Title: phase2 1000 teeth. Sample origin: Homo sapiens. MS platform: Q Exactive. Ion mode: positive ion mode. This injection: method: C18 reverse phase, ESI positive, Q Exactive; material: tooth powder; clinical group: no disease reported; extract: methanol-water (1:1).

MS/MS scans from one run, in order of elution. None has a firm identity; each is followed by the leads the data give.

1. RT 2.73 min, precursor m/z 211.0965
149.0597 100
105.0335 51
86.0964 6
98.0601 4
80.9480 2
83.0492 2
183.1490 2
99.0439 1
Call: [M+H]+ of C11H14O4, probably 2-(2-Hydroxyethoxy)ethyl benzoate, O=C(OCCOCCO)c1ccccc1. Likely class: Benzene and substituted derivatives.
Candidates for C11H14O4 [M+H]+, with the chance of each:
  0.75 2-(2-Hydroxyethoxy)ethyl benzoate, O=C(OCCOCCO)c1ccccc1
  0.25 other
Peak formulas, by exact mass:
  105.0335 C7H5O+ benzoyl
  149.0597 C9H9O2+ (piece *CCOC(=O)c1ccccc1)

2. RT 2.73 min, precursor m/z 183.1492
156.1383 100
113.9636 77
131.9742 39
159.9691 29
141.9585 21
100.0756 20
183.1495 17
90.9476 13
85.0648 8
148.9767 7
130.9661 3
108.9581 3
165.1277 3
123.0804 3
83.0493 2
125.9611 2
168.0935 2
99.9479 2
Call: Ion formula C10H19N2O+; adduct and structure open. This scan alone may not settle the call. Some main peaks are unassigned, so the spectrum may be mixed.

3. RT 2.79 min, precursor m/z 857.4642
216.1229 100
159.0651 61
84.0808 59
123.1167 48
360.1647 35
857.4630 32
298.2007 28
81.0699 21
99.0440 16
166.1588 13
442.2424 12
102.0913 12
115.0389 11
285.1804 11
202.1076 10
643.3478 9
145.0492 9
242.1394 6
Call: By mass alone: 166.1588 C11H20N+, 123.1167 C9H15+, 115.0389 C5H7O3+, 102.0913 C5H12NO+, 99.0440 C5H7O2+, 84.0808 C5H10N+, 81.0699 C6H9+.

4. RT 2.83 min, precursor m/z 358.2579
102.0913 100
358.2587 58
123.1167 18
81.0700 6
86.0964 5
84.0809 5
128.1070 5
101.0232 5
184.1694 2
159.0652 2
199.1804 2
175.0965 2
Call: Best ion formula, uncertain: C19H36NO5+.
Candidates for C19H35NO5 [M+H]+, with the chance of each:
  0.12 CCCCOC(=O)CCC(=O)OC1CC(C)(C)N(CCO)C(C)(C)C1 (in silico)
  0.88 other
Peak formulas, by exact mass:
  81.0700 C6H9+
  84.0809 C5H10N+
  86.0964 C5H12N+
  101.0232 C4H5O3+
  102.0913 C5H12NO+
  123.1167 C9H15+
  128.1070 C7H14NO+
  358.2587 C19H36NO5+ precursor

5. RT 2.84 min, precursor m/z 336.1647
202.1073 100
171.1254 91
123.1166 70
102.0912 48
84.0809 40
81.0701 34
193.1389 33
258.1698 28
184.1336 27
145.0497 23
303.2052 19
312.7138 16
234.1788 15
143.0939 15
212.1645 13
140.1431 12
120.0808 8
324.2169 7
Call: Best ion formula, uncertain: C14H26NO8+. This scan alone may not settle the call.
Peak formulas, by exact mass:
  81.0701 C6H9+
  123.1166 C9H15+
  145.0497 C6H9O4+
  184.1336 C10H18NO2+
  202.1073 C9H16NO4+
  212.1645 C12H22NO2+
  258.1698 C13H24NO4+ loss of CH2O4

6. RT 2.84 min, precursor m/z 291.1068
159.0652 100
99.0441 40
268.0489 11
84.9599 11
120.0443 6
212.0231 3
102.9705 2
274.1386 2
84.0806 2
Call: Best ion formula, uncertain: C12H19O8+.
Peak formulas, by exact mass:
  99.0441 C5H7O2+
  159.0652 C7H11O4+

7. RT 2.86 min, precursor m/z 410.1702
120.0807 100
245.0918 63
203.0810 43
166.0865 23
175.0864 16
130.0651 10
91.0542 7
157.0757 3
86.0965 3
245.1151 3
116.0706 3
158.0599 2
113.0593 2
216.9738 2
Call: C22H24N3O5+; most likely C22H23N3O5 as [M+H]+. No structure assigned. Likely class: Carboxylic acids and derivatives.
Candidates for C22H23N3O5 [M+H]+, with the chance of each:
  0.17 O=C(CC1NC(=O)C(Cc2ccccc2)NC1=O)NC(Cc1ccccc1)C(=O)O (in silico)
  0.83 other
Peak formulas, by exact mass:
  91.0542 C7H7+
  120.0807 C8H10N+
  130.0651 C9H8N+
  166.0865 C9H12NO2+
  175.0864 C10H11N2O+
  203.0810 C11H11N2O2+
  245.0918 C13H13N2O3+

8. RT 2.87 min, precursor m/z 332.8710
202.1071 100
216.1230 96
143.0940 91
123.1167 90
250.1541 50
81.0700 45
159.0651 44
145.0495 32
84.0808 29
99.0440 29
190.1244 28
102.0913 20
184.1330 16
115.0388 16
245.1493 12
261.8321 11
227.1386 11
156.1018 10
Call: By mass alone: 123.1167 C9H15+, 115.0388 C5H7O3+, 102.0913 C5H12NO+, 99.0440 C5H7O2+, 84.0808 C5H10N+, 81.0700 C6H9+.
